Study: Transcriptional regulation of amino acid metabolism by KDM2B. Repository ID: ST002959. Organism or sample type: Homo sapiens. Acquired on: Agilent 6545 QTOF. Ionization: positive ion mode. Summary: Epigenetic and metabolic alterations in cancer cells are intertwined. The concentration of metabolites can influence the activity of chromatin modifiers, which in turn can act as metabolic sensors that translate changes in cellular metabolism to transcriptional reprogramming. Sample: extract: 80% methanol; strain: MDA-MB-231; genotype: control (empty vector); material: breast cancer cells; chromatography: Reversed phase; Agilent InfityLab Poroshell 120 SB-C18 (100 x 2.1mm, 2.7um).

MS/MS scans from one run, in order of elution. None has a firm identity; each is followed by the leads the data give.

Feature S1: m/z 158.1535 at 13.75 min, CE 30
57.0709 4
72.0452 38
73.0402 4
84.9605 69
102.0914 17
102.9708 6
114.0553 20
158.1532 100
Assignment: Likely formula C9H19NO ([M+H]+, ion C9H20NO+).

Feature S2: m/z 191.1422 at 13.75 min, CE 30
57.0710 9 C4H9+ (C9H10O lost)
59.0498 12 C3H7O+ (C10H12 lost)
93.0376 6
100.1122 5
107.0491 19 C7H7O+ (C6H12 lost)
121.0644 9 C8H9O+ (C5H10 lost)
127.9566 6
128.9509 4
135.0803 100 C9H11O+ (C4H8 lost)
136.0836 4
145.9668 16
148.1128 14
149.0957 57 C10H13O+ (C3H6 lost)
163.9781 6
Assignment: Likely formula C13H18O ([M+H]+, ion C13H19O+). Estimated probability 0.78.

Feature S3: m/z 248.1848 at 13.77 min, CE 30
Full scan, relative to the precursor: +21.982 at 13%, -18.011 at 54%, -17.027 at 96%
57.0705 73 C4H9+ (C8H17NO4 lost)
58.0660 24
69.0707 30 C5H9+ (C7H17NO4 lost)
81.0707 23 C6H9+ (C6H17NO4 lost)
82.0741 14
83.0862 43 C6H11+ (C6H15NO4 lost)
95.0854 26 C7H11+ (C5H15NO4 lost)
97.0645 19 C6H9O+ (C6H17NO3 lost)
107.0859 16 C8H11+ (C4H15NO4 lost)
109.1025 21 C8H13+ (C4H13NO4 lost)
111.0444 21 C6H7O2+ (C6H19NO2 lost)
119.0853 19 C9H11+ (C3H15NO4 lost)
121.1024 23 C9H13+ (C3H13NO4 lost)
133.1011 23 C10H13+ (C2H13NO4 lost)
135.1176 35 C10H15+ (C2H11NO4 lost)
153.1263 23
161.0967 39
163.1110 25
175.1120 100
189.1269 20
193.0857 22
204.1374 40
217.1245 22
231.1580 60
242.8144 15
248.1843 28 precursor
Assignment: The ion is C12H26NO4+. This ion alone may not settle the call. Estimated probability 0.96.

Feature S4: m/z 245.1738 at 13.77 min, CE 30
57.0709 6 C4H9+ (C9H16O4 lost)
67.0552 8 C5H7+ (C8H18O4 lost)
69.0707 12 C5H9+ (C8H16O4 lost)
71.0499 5 C4H7O+ (C9H18O3 lost)
74.0971 7
81.0707 15 C6H9+ (C7H16O4 lost)
83.0861 13 C6H11+ (C7H14O4 lost)
93.0708 5 C7H9+ (C6H16O4 lost)
94.0657 6
95.0862 13 C7H11+ (C6H14O4 lost)
97.1017 9 C7H13+ (C6H12O4 lost)
107.0859 10 C8H11+ (C5H14O4 lost)
109.1014 8 C8H13+ (C5H12O4 lost)
111.0443 20 C6H7O2+ (C7H18O2 lost)
121.1013 10 C9H13+ (C4H12O4 lost)
123.1167 5 C9H15+ (C4H10O4 lost)
135.1173 47 C10H15+ (C3H10O4 lost)
149.1320 6 C11H17+ (C2H8O4 lost)
151.1483 11 C11H19+ (C2H6O4 lost)
153.1279 41 C10H17O+ (C3H8O3 lost)
163.1485 23 C12H19+ (CH6O4 lost)
180.1745 36
181.1584 10 C12H21O+ (CH2O2 + H2O lost)
198.1849 11
208.1713 9
226.1795 100
227.1828 24
231.1576 20
Assignment: Likely formula C13H24O4 ([M+H]+, ion C13H25O4+). Estimated probability 0.92.
Chance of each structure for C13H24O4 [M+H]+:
Brassylic acid, O=C(O)CCCCCCCCCCCC(=O)O, p=0.12
12-methoxy-12-oxododecanoic acid, COC(=O)CCCCCCCCCCC(=O)O, p=0.03
something else, p=0.85

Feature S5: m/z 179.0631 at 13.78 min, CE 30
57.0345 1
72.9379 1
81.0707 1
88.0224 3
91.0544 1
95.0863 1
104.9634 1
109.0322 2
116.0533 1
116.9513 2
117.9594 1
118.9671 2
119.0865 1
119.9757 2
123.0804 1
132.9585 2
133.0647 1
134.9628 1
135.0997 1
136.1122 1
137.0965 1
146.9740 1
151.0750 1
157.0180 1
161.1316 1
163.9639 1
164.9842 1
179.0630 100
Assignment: Fragments with one fitting formula: 91.0544 C7H7+. No formula scored well. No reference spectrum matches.

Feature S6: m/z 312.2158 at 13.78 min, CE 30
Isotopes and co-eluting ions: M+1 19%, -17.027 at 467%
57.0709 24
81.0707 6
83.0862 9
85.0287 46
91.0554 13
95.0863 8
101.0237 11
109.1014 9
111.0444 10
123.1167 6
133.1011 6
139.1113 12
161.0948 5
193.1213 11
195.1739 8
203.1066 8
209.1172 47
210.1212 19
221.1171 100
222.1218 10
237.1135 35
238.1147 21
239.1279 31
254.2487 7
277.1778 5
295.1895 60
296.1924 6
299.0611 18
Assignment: Likely formula C17H26O4 ([M+NH4]+, ion C17H30NO4+).

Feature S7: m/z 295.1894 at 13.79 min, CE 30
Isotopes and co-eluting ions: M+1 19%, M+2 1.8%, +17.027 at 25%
57.0709 25 C4H9+
83.0862 11 C6H11+
85.0288 81 C4H5O2+
101.0236 35 C4H5O3+ (C13H22O lost)
121.1011 6 C9H13+ (C8H14O4 lost)
133.1012 7 C10H13+ (C7H14O4 lost)
139.1113 22 C9H15O+ (C8H12O3 lost)
161.0967 8 C11H13O+ (C6H14O3 lost)
165.0544 7 C9H9O3+ (C8H18O lost)
175.1116 25 C12H15O+ (C5H12O3 lost)
179.1062 8
193.1212 32
195.1739 4
203.1066 16
221.1173 100 C13H17O3+ (C4H10O lost)
222.1217 6
239.1282 21 C13H19O4+ (C4H8 lost)
249.1845 4
295.1894 6 precursor
Assignment: Likely formula C17H26O4 ([M+H]+, ion C17H27O4+). Estimated probability 0.88.

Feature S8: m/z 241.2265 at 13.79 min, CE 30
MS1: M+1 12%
57.0705 11 C4H9+ (C10H20N2O lost)
58.0660 4 C3H8N+ (C11H21NO lost)
61.0406 9
69.0707 16 C5H9+ (C9H20N2O lost)
71.0863 5 C5H11+ (C9H18N2O lost)
73.0403 100 C2H5N2O+ (C12H24 lost)
81.0707 7 C6H9+ (C8H20N2O lost)
83.0863 15 C6H11+ (C8H18N2O lost)
95.0863 14 C7H11+ (C7H18N2O lost)
97.1017 13 C7H13+ (C7H16N2O lost)
107.0859 4 C8H11+ (C6H18N2O lost)
109.1014 6 C8H13+ (C6H16N2O lost)
111.1177 7 C8H15+ (C6H14N2O lost)
121.1011 7 C9H13+ (C5H16N2O lost)
135.1161 5
180.1749 6 C12H22N+ (C2H7NO lost)
198.2218 37 C13H28N+ (HNCO lost)
222.1940 4
223.1711 5
241.2287 75 precursor
Assignment: Likely formula C14H28N2O ([M+H]+, ion C14H29N2O+). Estimated probability 0.86.
Chance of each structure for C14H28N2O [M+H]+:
5,5-dipentyl-1,3-diazinan-2-one, CCCCCC1(CCCCC)CNC(=O)NC1, p=0.08
4-undecylimidazolidin-2-one, CCCCCCCCCCCC1CNC(=O)N1, p=0.08
something else, p=0.84

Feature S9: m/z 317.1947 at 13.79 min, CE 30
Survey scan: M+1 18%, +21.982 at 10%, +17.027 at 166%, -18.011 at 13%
55.0552 8 C4H7+
57.0710 31 C4H9+
58.0740 7
61.0113 12
69.0707 10 C5H9+
71.0863 30 C5H11+
72.0900 7
75.0271 9
77.0063 6
81.0707 6 C6H9+
83.0496 7 C5H7O+
85.1018 16 C6H13+
86.1054 5
93.0374 7
95.0863 6 C7H11+
97.0655 10 C6H9O+
101.0603 65 C5H9O2+
107.0860 7 C8H11+
111.0444 100 C6H7O2+
117.0736 7
123.1167 5 C9H15+ (C7H14O6 lost)
129.0550 71 C6H9O3+ (C10H20O3 lost)
135.1176 38 C10H15+ (C6H14O6 lost)
143.0697 7
147.0654 16 C6H11O4+ (C10H18O2 lost)
153.1280 56 C10H17O+ (C6H12O5 lost)
171.1383 14 C10H19O2+ (C6H10O4 lost)
281.1771 6
Assignment: Likely formula C16H28O6 ([M+H]+, ion C16H29O6+). Estimated probability 0.85.

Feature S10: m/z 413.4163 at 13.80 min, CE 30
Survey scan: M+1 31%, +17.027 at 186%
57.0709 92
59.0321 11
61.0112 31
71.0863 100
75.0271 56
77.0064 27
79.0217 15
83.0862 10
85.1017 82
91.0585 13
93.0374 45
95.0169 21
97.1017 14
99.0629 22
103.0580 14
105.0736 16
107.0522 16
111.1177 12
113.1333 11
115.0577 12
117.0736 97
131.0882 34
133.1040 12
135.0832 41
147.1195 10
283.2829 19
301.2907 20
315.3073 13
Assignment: Fragments with one fitting formula: 113.1333 C8H17+, 111.1177 C8H15+, 97.1017 C7H13+, 85.1017 C6H13+, 83.0862 C6H11+. No formula scored well. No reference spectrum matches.

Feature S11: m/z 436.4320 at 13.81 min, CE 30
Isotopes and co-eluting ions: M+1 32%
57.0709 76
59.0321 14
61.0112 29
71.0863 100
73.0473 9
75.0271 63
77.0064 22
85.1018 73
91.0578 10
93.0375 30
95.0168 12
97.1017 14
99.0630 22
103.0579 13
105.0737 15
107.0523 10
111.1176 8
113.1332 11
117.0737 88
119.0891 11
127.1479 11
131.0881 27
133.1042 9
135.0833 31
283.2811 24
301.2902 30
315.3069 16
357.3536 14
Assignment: Fragments with one fitting formula: 113.1332 C8H17+, 111.1176 C8H15+, 97.1017 C7H13+, 85.1018 C6H13+. No formula scored well. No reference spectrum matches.

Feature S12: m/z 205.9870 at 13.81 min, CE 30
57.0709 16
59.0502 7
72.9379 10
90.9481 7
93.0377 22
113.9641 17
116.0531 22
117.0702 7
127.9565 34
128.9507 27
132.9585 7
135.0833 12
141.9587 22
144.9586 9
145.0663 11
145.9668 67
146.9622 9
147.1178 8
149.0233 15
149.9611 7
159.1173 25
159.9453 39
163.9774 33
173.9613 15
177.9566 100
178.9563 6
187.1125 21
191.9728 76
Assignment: Reads as inorganic or metal-containing ion. Estimated probability 0.80.

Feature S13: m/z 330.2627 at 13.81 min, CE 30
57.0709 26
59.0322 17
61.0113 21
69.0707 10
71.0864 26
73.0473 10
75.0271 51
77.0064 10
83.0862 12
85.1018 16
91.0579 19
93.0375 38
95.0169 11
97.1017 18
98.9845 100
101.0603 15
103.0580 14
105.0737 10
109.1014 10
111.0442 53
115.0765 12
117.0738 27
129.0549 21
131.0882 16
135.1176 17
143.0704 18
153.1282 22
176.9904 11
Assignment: Likely formula C18H32O4 ([M+NH4]+, ion C18H36NO4+). Much of the strong signal is not assigned to this ion.

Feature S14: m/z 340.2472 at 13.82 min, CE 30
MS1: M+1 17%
57.0705 78 C4H9+
58.0660 51
59.0322 14
65.0654 11
69.0707 19 C5H9+
71.0863 54 C5H11+
81.0707 19 C6H9+
83.0862 28 C6H11+
85.1018 32 C6H13+
91.0577 17
93.0367 15
95.0863 14 C7H11+
99.0808 11 C6H11O+
109.1014 18 C8H13+
117.0738 18
140.1441 20
161.0967 49 C11H13O+ (C8H21NO3 lost)
164.0734 12
179.0698 20
203.1066 25
221.1169 100
259.1716 16
277.1778 25
Assignment: The ion is C19H34NO4+. Estimated probability 1.00.

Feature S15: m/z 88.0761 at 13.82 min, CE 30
56.0502 1 C3H6N+ (CH4O lost)
60.0818 1 C3H10N+ (CO lost)
69.0707 1
70.0657 26 C4H8N+ (H2O lost)
72.9987 3
88.0763 100 precursor
Assignment: The ion is C4H10NO+. Estimated probability 0.92.
Chance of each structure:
Diethanolamine, OCCNCCO as [M+H-H2O]+, p=0.28
1,2-dimethylaziridin-2-ol, CN1CC1(C)O as [M+H]+, p=0.05
2-(1-Aziridinyl)ethanol, OCCN1CC1 as [M+H]+, p=0.04
something else, p=0.63

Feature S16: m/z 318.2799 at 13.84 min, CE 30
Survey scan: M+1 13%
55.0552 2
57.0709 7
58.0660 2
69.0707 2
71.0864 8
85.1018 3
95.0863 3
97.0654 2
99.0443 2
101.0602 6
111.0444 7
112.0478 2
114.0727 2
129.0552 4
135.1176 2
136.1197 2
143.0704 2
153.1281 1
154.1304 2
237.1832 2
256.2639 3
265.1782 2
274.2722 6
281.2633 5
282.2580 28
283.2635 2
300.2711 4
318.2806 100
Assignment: Neutral losses: H2O to 300.2711. Fragments with one fitting formula: 135.1176 C10H15+, 111.0444 C6H7O2+, 101.0602 C5H9O2+, 99.0443 C5H7O2+, 97.0654 C6H9O+, 95.0863 C7H11+, 85.1018 C6H13+. No formula scored well. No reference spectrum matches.

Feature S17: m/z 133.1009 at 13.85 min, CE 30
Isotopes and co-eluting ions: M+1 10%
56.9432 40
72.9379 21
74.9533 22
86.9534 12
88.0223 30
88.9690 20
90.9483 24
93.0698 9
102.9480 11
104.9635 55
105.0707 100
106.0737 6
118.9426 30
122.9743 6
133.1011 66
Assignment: The ion is C10H13+. Much of the strong signal is not assigned to this ion.

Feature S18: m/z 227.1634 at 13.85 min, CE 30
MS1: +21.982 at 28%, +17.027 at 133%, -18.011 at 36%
57.0709 18 C4H9+ (C9H14O3 lost)
67.0551 13 C5H7+ (C8H16O3 lost)
69.0707 40 C5H9+ (C8H14O3 lost)
73.0401 22
79.0550 18 C6H7+ (C7H16O3 lost)
81.0706 29 C6H9+ (C7H14O3 lost)
83.0861 34 C6H11+ (C7H12O3 lost)
85.0653 13 C5H9O+ (C8H14O2 lost)
93.0707 34 C7H9+ (C6H14O3 lost)
95.0862 60 C7H11+ (C6H12O3 lost)
97.0654 19 C6H9O+ (C7H14O2 lost)
99.0808 12 C6H11O+ (C7H12O2 lost)
107.0857 34 C8H11+ (C5H12O3 lost)
109.1013 50 C8H13+ (C5H10O3 lost)
111.0809 11 C7H11O+ (C6H12O2 lost)
121.1009 42 C9H13+ (C4H10O3 lost)
123.1165 22 C9H15+ (C4H8O3 lost)
133.1009 14 C10H13+ (C3H10O3 lost)
135.1174 91 C10H15+ (C3H8O3 lost)
139.0753 13 C8H11O2+ (C5H12O lost)
149.1318 100
151.1486 52 C11H19+ (C2H4O3 lost)
153.1278 66 C10H17O+ (C3H6O2 lost)
163.1479 18 C12H19+ (CH2O2 + H2O lost)
177.1264 30
180.1744 24
191.1782 28
209.1542 12 C13H21O2+ (H2O lost)
Assignment: Likely formula C13H22O3 ([M+H]+, ion C13H23O3+). Estimated probability 0.78.
Chance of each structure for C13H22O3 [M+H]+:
Methyl dihydrojasmonate, CCCCCC1C(=O)CCC1CC(=O)OC, p=0.43
something else, p=0.57

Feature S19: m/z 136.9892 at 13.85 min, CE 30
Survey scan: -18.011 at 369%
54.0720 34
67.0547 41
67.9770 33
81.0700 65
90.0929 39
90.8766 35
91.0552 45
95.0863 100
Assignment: Reads as iron adduct ion (FeC2H9O3+). This scan alone may not settle the call. Estimated probability 0.93.
